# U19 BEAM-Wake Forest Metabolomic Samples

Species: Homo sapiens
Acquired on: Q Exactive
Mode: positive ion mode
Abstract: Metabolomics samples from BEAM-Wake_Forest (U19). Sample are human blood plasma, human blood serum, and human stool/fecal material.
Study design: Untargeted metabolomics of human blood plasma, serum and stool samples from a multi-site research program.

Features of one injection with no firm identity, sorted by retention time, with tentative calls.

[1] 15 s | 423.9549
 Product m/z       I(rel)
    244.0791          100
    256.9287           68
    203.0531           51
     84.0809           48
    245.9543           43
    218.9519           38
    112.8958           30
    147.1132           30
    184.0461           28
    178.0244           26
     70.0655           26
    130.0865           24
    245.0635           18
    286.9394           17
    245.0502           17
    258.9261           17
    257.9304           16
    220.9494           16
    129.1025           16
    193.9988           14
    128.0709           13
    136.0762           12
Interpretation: Small ions: 147.1132 C6H15N2O2+, 136.0762 C8H10NO+, 130.0865 C6H12NO2+, 129.1025 C6H13N2O+, 128.0709 C6H10NO2+, 84.0809 C5H10N+, 70.0655 C4H8N+. Commonly read as 84.0809 (lysine or pipecolate immonium), 70.0655 (proline immonium), though other structures fit.

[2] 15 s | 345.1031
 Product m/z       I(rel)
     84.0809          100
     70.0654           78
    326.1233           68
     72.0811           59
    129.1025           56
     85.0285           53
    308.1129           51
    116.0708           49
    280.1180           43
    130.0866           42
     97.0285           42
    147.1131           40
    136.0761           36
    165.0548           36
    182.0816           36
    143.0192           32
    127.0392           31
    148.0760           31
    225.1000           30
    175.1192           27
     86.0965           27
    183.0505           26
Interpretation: Neutral losses: C6H10O5 to 183.0505. Small ions: 147.1131 C6H15N2O2+, 136.0761 C8H10NO+, 130.0866 C6H12NO2+, 129.1025 C6H13N2O+, 127.0392 C6H7O3+, 116.0708 C5H10NO2+, 97.0285 C5H5O2+, 86.0965 C5H12N+, 85.0285 C4H5O2+, 84.0809 C5H10N+, 72.0811 C4H10N+, 70.0654 C4H8N+. Commonly read as 136.0761 (tyrosine immonium), 86.0965 (leucine or isoleucine immonium), 84.0809 (lysine or pipecolate immonium), though other structures fit.

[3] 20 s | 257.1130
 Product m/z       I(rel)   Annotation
     84.0809          100    C5H10N+
    257.1123           92  precursor
     70.0654           52     C4H8N+
    126.0664           47
     84.0445           44    C4H6NO+
    240.0858           35
     97.0285           32    C5H5O2+
     85.0285           32    C4H5O2+
    213.1236           29 C10H17N2O3+ (loss of CO2)
    130.0866           29  C6H12NO2+
    112.0507           27
    111.0442           23    C6H7O2+
    141.0661           23  C6H9N2O2+
    126.0553           20   C6H8NO2+
    168.0769           20
    130.0502           18   C5H8NO3+
     81.0336           18     C5H5O+
    166.0976           18
    143.0705           17   C7H11O3+
    222.0761           17 C11H12NO4+ (loss of H2O + NH3)
     86.0965           17    C5H12N+
    114.0664           17
Interpretation: Likely formula C11H16N2O5 ([M+H]+, ion C11H17N2O5+). Confidence 0.75.
Candidates for C11H16N2O5 [M+H]+, with the chance of each: O=C(O)C1CCCN1C(=O)C1CCCN1C(=O)O: 41% | not listed: 59%

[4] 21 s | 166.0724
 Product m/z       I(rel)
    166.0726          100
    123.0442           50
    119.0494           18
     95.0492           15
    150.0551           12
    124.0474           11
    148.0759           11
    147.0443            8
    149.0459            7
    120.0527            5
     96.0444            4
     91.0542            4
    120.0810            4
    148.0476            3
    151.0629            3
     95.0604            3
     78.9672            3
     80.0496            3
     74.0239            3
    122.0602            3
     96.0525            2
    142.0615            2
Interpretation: Best ion formula, uncertain: C6H8N5O+.

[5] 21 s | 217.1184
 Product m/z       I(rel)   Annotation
     74.0603          100    C3H8NO+
    116.0708           24  C5H10NO2+
    118.0864           22 C5H12NO2+ (loss of C4H5NO2)
    173.1287           21 C8H17N2O2+ (loss of CO2)
    129.1025           13 C6H13N2O+ (loss of C3H4O3)
     72.0810           13    C4H10N+
     84.0809           12    C5H10N+
    200.1286           10
     56.0500            8     C3H6N+
     70.0654            8     C4H8N+
     86.0965            6    C5H12N+
    201.1238            6
    130.0866            6 C6H12NO2+ (loss of C3H5NO2)
    172.0969            5 C8H14NO3+ (loss of CH3NO)
    217.1183            5  precursor
     84.0445            4    C4H6NO+
    147.1131            4 C6H15N2O2+ (loss of C3H2O2)
    200.0923            3
     58.0656            3
    174.1027            3
    101.0710            3
    128.1072            3
Interpretation: [M+H]+ of C9H16N2O4; a weak lead is H-thr-pro-oh, CC(O)C(N)C(=O)N1CCCC1C(=O)O or something close to it. Class: Carboxylic acids and derivatives. Confidence 0.70.
Candidates for C9H16N2O4 [M+H]+, with the chance of each: H-thr-pro-oh, CC(O)C(N)C(=O)N1CCCC1C(=O)O: 70% | not listed: 30%

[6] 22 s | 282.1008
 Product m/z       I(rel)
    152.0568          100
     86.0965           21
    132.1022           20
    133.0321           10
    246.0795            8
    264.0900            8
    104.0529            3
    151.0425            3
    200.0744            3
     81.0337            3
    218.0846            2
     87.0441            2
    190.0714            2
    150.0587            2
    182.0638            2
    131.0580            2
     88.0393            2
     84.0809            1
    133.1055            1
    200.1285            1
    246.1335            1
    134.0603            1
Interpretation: Small ions: 132.1022 C6H14NO2+, 86.0965 C5H12N+. Commonly read as 86.0965 (leucine or isoleucine immonium), though other structures fit.

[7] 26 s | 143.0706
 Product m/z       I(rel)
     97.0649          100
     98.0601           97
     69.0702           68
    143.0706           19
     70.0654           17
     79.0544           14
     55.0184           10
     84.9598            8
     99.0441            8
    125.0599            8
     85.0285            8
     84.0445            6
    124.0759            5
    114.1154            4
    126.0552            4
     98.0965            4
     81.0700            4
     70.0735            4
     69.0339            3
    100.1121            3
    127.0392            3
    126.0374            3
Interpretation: Neutral losses: CH2O2 to 97.0649, CH2O2 + H2O to 79.0544, C2H2O3 to 69.0702. Small ions: 125.0599 C7H9O2+, 99.0441 C5H7O2+, 98.0601 C5H8NO+, 97.0649 C6H9O+, 85.0285 C4H5O2+, 84.0445 C4H6NO+, 79.0544 C6H7+, 70.0654 C4H8N+, 69.0702 C5H9+, 55.0184 C3H3O+. Commonly read as 70.0654 (proline immonium), though other structures fit.

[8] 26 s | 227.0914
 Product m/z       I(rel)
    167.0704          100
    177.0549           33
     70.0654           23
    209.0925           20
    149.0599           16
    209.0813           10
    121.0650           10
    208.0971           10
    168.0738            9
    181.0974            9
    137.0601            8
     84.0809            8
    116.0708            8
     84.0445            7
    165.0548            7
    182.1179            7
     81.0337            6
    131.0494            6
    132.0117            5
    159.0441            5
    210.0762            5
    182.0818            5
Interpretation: Neutral losses: H2O to 209.0813, C2H4O2 to 167.0704. Small ions: 137.0601 C8H9O2+, 121.0650 C8H9O+, 116.0708 C5H10NO2+, 84.0809 C5H10N+, 84.0445 C4H6NO+, 81.0337 C5H5O+, 70.0654 C4H8N+. Commonly read as 70.0654 (proline immonium), though other structures fit.

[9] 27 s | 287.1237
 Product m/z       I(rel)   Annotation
    244.0969          100
     72.0811          100    C4H10N+
    211.1080           76 C10H15N2O3+ (loss of C2H4O3)
    270.0763           74
    269.1132           73 C12H17N2O5+ (loss of H2O)
    241.1184           64 C11H17N2O4+ (loss of CH2O2)
    171.1494           62  C9H19N2O+
     70.0654           48     C4H8N+
    116.0708           48  C5H10NO2+
    140.0710           34  C7H10NO2+
    287.1244           33  precursor
     84.0809           32    C5H10N+
    199.1448           24 C10H19N2O2+ (loss of C2O4)
    197.0925           22 C9H13N2O3+ (loss of C3H6O3)
     86.0965           21    C5H12N+
    128.0709           21  C6H10NO2+
    123.0444           19    C7H7O2+
    130.0867           18  C6H12NO2+
    169.0974           16 C8H13N2O2+
    108.0445           16    C6H6NO+
    127.0393           14    C6H7O3+
    269.1499           14
Interpretation: Likely formula C12H18N2O6 ([M+H]+, ion C12H19N2O6+). Class: Carboxylic acids and derivatives. Confidence 0.81.

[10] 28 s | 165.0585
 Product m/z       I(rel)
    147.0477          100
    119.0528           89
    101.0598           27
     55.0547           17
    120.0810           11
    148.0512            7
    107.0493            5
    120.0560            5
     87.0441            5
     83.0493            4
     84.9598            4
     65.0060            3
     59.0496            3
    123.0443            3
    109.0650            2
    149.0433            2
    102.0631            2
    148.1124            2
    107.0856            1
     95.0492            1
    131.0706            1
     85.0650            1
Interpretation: Candidate ion formulas, none certain: C6H13O3S+ 0.62. The first would be C6H12O3S as [M+H]+. Under C6H13O3S+: peaks explained: 147.0477 C6H11O2S+, 119.0528 C5H11OS+, 101.0598 C5H9O2+, 87.0441 C4H7O2+, 83.0493 C5H7O+, 55.0547 C4H7+. Neutral losses: H2O to 147.0477, CH2O2 to 119.0528.

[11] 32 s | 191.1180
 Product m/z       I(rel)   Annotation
    160.0757          100 C10H10NO+ (loss of CH5N)
    148.0759           19 C9H10NO+ (loss of C2H5N)
    157.0860           14
    161.0790           12
    139.0757           11
    172.0969            7
    129.0549            7
    126.0915            5 C7H12NO+ (loss of C4H3N)
     86.0601            5    C4H8NO+
    146.0966            4 C10H12N+ (loss of CH3NO)
    191.1181            4  precursor
    111.0806            4
    111.0442            4
     87.0442            4
     97.0649            4
    144.1022            3
    130.0502            3
    115.0755            3
    101.0598            3
    107.0492            3
     69.0338            3
    157.0495            2
Interpretation: Likely N-Methylserotonin, CNCCc1c[nH]c2ccc(O)cc12 (C11H14N2O, [M+H]+). Class: Indoles and derivatives. Confidence 0.72.
Candidates for C11H14N2O [M+H]+, with the chance of each: N-Methylserotonin, CNCCc1c[nH]c2ccc(O)cc12: 72% | not listed: 28%

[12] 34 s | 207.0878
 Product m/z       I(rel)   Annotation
    137.0462          100 C5H5N4O+ (loss of C4H6O)
    207.0880           89  precursor
    103.0391           31
     71.0494           30     C4H7O+
     87.0442           26    C4H7O2+
    163.0965           10
    148.1123           10
     89.0598            9
     59.0496            9     C3H7O+
    120.0811            8 C8H10N+ (loss of CHN3O2)
    184.9701            7
    103.0754            6
    171.0653            6
     81.0337            6     C5H5O+
    138.0495            6
     70.0655            5     C4H8N+
    190.0865            5
    162.0915            5
     77.0599            5
    125.0601            4 C7H9O2+ (loss of C2H2N4)
    100.0758            4
    153.0912            4
Interpretation: Likely formula C9H10N4O2 ([M+H]+, ion C9H11N4O2+). Confidence 0.79.
Candidates for C9H10N4O2 [M+H]+, with the chance of each: CC(=O)CCn1cnc2c(=O)[nH]cnc21 (in silico): 9% | CC(=O)CCn1cnc2nc[nH]c(=O)c21 (in silico): 5% | 9-(oxolan-2-yl)-1H-purin-6-one, O=c1[nH]cnc2c1ncn2C1CCCO1: 4% | 9-[(Z)-4-hydroxybut-2-enyl]-1H-purin-6-one, O=c1[nH]cnc2c1ncn2CC=CCO: 3% | not listed: 79%

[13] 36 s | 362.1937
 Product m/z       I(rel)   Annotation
     86.0965          100    C5H12N+
    215.1391           62 C10H19N2O3+
    120.0658           44  C4H10NO3+
    102.0550           24   C4H8NO2+
    243.1340           23 C11H19N2O4+
    278.1139           23 C13H16N3O4+ (loss of C2H12O3)
    197.1291           22 C10H17N2O2+
     70.0654           18     C4H8N+
     84.0445           17    C4H6NO+
     86.0349           16
    187.1441           15 C9H19N2O2+
    116.0709           14  C5H10NO2+
    326.1708           13 C15H24N3O5+ (loss of 2 H2O)
     72.0810           12    C4H10N+
     84.0809           12    C5H10N+
    201.1241           11 C9H17N2O3+
     87.0998           11
     74.0603           10    C3H8NO+
    304.0932            9
    167.0705            9   C9H11O3+
    213.0873            9 C9H13N2O4+
    231.0979            8 C9H15N2O5+
Interpretation: [M+H]+ of C15H27N3O7; a weak lead is Leu-Thr-Glu, CC(C)CC(N)C(=O)NC(C(=O)NC(CCC(=O)O)C(=O)O)C(C)O or something close to it. Confidence 0.51.
Candidates for C15H27N3O7 [M+H]+, with the chance of each: Leu-Glu-Thr, CC(C)CC(N)C(=O)NC(CCC(=O)O)C(=O)NC(C(=O)O)C(C)O: 9% | Ile-Glu-Thr, CCC(C)C(N)C(=O)NC(CCC(=O)O)C(=O)NC(C(=O)O)C(C)O: 5% | Leu-Thr-Glu, CC(C)CC(N)C(=O)NC(C(=O)NC(CCC(=O)O)C(=O)O)C(C)O: 4% | not listed: 82%

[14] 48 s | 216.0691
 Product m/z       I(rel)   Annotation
    151.0993          100  C9H13NO+•
    136.0761           32 C8H10NO+ (loss of CH4O2S)
    198.1130           26
    121.0650           22 C8H9O+ (loss of CH5NO2S)
    138.0917           12 C8H12NO+ (loss of CH2O2S)
    152.1026            9
    130.0502            7 C5H8NO3+ (loss of C4H6S)
    198.0767            6
     70.0655            6     C4H8N+
     96.0444            6    C5H6NO+
    125.0236            5 C6H5O3+ (loss of C3H9NS)
    189.0437            4
    152.1074            4 C9H14NO+ (loss of O2S)
     72.0811            4    C4H10N+
    199.1163            4
    148.0607            4
    216.0690            3  precursor
    114.0374            3
    170.0809            3
    137.0795            3
     84.0444            3
    171.0332            2
Interpretation: Likely formula C9H13NO3S ([M+H]+, ion C9H14NO3S+). Confidence 0.79.
Candidates for C9H13NO3S [M+H]+, with the chance of each: (4-methoxy-3,5-dimethyl-2-pyridinyl)methanesulfinic acid, COc1c(C)cnc(CS(=O)O)c1C: 10% | not listed: 90%

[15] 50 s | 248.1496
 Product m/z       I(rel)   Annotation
    230.1037          100
    116.0709           80  C5H10NO2+
    156.1021           58 C8H14NO2+ (loss of C3H8O3)
    167.1068           57 C10H15O2+ (loss of CH7NO3)
    155.1068           51 C9H15O2+ (loss of C2H7NO3)
    186.1125           44 C9H16NO3+ (loss of C2H6O2)
    232.1179           44 C10H18NO5+ (loss of CH4)
     85.0650           43     C5H9O+
    197.1180           37
    104.0529           36
     70.0654           33     C4H8N+
    184.0974           29 C9H14NO3+ (loss of C2H8O2)
     72.0811           28    C4H10N+
    224.9276           27
    195.1022           27 C11H15O3+ (loss of 2 H2O + NH3)
     86.0965           26    C5H12N+
    109.0650           24     C7H9O+
    149.0963           24 C10H13O+ (loss of CH9NO4)
    117.0741           24
    215.1280           23
    232.0969           23
    112.0760           23   C6H10NO+
Interpretation: Likely formula C11H21NO5 ([M+H]+, ion C11H22NO5+). This scan alone may not settle the call. Confidence 0.82.
Candidates for C11H21NO5 [M+H]+, with the chance of each: ethyl 3,4,4-trimethoxypiperidine-1-carboxylate, CCOC(=O)N1CCC(OC)(OC)C(OC)C1: 12% | CC(O)C(NC(=O)CCCCCCO)C(=O)O (in silico): 11% | not listed: 77%

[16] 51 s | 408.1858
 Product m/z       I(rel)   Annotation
    167.0704          100   C9H11O3+
    211.0968           14  C11H15O4+
    168.0737           12
    229.1071            7  C11H17O5+
    193.0863            6  C11H13O3+
    120.0812            5
    229.1185            3
    181.0863            3
    212.0919            3
     85.0285            2
     86.0966            2
     70.0654            2
    271.1289            2
    212.1004            2
    132.1024            2
    249.1233            2
    325.1221            2
    166.0861            2
    373.1434            2
    288.1556            2
    116.0708            1
    391.1539            1
Interpretation: [M+NH4]+ of C17H26O10; a weak lead is COc1cc(CC(O)CO)cc(OC)c1OC1OC(CO)C(O)C(O)C1O or something close to it. Confidence 0.52.
Candidates for C17H26O10 [M+NH4]+, with the chance of each: COc1cc(CC(O)CO)cc(OC)c1OC1OC(CO)C(O)C(O)C1O: 52% | Todatriol glucoside, COc1cc(CC(O)COC2OC(CO)C(O)C(O)C2O)cc(O)c1OC: 10% | COc1cc(CC(O)COC2OC(CO)C(O)C(O)C2O)cc(OC)c1O: 6% | not listed: 32%

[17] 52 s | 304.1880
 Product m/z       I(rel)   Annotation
    159.1128          100 C7H15N2O2+
     72.0810           27    C4H10N+
    187.1081           26 C8H15N2O3+
     86.0965           11    C5H12N+
    114.0916            9   C6H12NO+
     87.0554            9   C3H7N2O+
    160.1159            8
    118.0864            6  C5H12NO2+
    132.1022            5  C6H14NO2+
     84.0809            4    C5H10N+
     60.0448            3
     70.0655            3
     74.0966            2
    160.1098            2
    110.0716            2
    189.1238            2
     81.0337            2
    127.0504            2
    140.1071            2
    188.1114            2
     95.0491            2
    102.0551            1
Interpretation: [M+H]+ of C13H25N3O5; a weak lead is Ser-Val-Val, CC(C)C(NC(=O)C(NC(=O)C(N)CO)C(C)C)C(=O)O or something close to it. Confidence 0.64.
Candidates for C13H25N3O5 [M+H]+, with the chance of each: Ser-Val-Val, CC(C)C(NC(=O)C(NC(=O)C(N)CO)C(C)C)C(=O)O: 64% | not listed: 36%

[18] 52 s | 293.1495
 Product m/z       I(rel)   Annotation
    293.1494          100  precursor
    114.0551           42   C5H8NO2+
     70.0654           33     C4H8N+
    116.0708           27  C5H10NO2+
     96.0444           25    C5H6NO+
    276.1441           24
     81.0336           21     C5H5O+
     84.0809           15    C5H10N+
    130.0867           14  C6H12NO2+
     86.0965           14    C5H12N+
    230.1384           14
     83.0492           10     C5H7O+
    258.1336           10
    152.1070            7   C9H14NO+
    197.0669            6
    137.0460            5
    132.1021            5  C6H14NO2+
    210.1128            5 C11H16NO3+ (loss of C4H5NO)
     88.0393            5   C3H6NO2+
    117.0546            5    C5H9O3+
    276.0860            4
    276.1228            4 C15H18NO4+ (loss of NH3)
Interpretation: Likely formula C15H20N2O4 ([M+H]+, ion C15H21N2O4+). This scan alone may not settle the call. Confidence 0.72.

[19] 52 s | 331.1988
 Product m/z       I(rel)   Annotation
     72.0811          100    C4H10N+
    186.1241           96 C8H16N3O2+
     86.0965           94    C5H12N+
    149.0599           83    C9H9O2+
    185.1653           58 C10H21N2O+
    214.1188           32 C9H16N3O3+
    136.0623           28
    169.0972           24 C8H13N2O2+
    213.1603           22 C11H21N2O2+
    123.0444           19    C7H7O2+
    127.0868           19  C6H11N2O+
    116.0708           18  C5H10NO2+
    171.0652           16   C8H11O4+
    141.1027           15  C7H13N2O+
     70.0654           12     C4H8N+
    215.1392           12 C10H19N2O3+
     84.0811           11    C5H10N+
     81.0337           11     C5H5O+
    152.0708           10  C8H10NO2+
    187.1274            9
    132.1023            9  C6H14NO2+
    118.0863            8  C5H12NO2+
Interpretation: Likely formula C14H26N4O5 ([M+H]+, ion C14H27N4O5+). Confidence 0.84.
Candidates for C14H26N4O5 [M+H]+, with the chance of each: Gln-Ala-Ile, CCC(C)C(NC(=O)C(C)NC(=O)C(N)CCC(N)=O)C(=O)O: 6% | Gln-Ala-Leu, CC(C)CC(NC(=O)C(C)NC(=O)C(N)CCC(N)=O)C(=O)O: 5% | not listed: 89%

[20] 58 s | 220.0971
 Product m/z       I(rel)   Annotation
    220.0970          100  precursor
    176.0711           14 C10H10NO2+ (loss of C2H4O)
    100.0758           13   C5H10NO+
    192.0659           11 C10H10NO3+ (loss of C2H4)
    185.0811            8
    167.0705            7 C9H11O3+ (loss of C3H3N)
    146.0272            7
     87.0442            7    C4H7O2+
    137.0463            7
    148.0760            6 C9H10NO+ (loss of C3H4O2)
    134.0603            5 C8H8NO+ (loss of C4H6O2)
    167.1069            4
    125.0600            4 C7H9O2+ (loss of C5H5NO)
    109.0285            4    C6H5O2+
     90.0550            4   C3H8NO2+
     60.0448            4    C2H6NO+
    204.1386            4
    155.1068            3
    139.0758            3 C8H11O2+ (loss of C4H3NO)
    120.0811            3    C8H10N+
    157.0860            3
    178.0501            3 C9H8NO3+ (loss of C3H6)
Interpretation: Best ion formula, uncertain: C12H14NO3+. Confidence 0.86.

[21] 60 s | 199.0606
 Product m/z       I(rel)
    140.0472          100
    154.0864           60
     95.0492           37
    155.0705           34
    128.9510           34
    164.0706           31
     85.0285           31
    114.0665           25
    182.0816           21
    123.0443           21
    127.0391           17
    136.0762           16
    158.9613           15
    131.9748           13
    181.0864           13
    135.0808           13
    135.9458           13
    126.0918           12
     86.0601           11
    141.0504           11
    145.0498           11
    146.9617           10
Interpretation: Likely formula C9H10O5 ([M+H]+, ion C9H11O5+).

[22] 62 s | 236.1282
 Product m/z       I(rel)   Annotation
    132.0812          100    C9H10N+
    178.0866           41 C10H12NO2+ (loss of C3H6O)
    142.0502           24 C6H8NO3+ (loss of C7H10)
    192.0660           17 C10H10NO3+ (loss of C3H8)
    114.0553           11   C5H8NO2+
    133.0845            9
    236.1282            7  precursor
    190.1230            6 C12H16NO+ (loss of CH2O2)
     84.0445            5    C4H6NO+
    179.0899            5
    150.0916            4 C9H12NO+ (loss of C4H6O2)
    164.0707            4 C9H10NO2+ (loss of C4H8O)
    120.0810            4
    155.1070            3
    166.0864            2
    130.0655            2
    105.0700            2
    170.0449            2
    190.0984            1
    113.9640            1
    148.0762            1
    191.1265            1
Interpretation: [M+H]+ of C13H17NO3; best candidate, uncertain: 2-(3-oxobutylamino)-3-phenylpropanoic acid, CC(=O)CCNC(Cc1ccccc1)C(=O)O. Class: Carboxylic acids and derivatives. Confidence 0.56.
Candidates for C13H17NO3 [M+H]+, with the chance of each: 2-(3-oxobutylamino)-3-phenylpropanoic acid, CC(=O)CCNC(Cc1ccccc1)C(=O)O: 56% | not listed: 44%
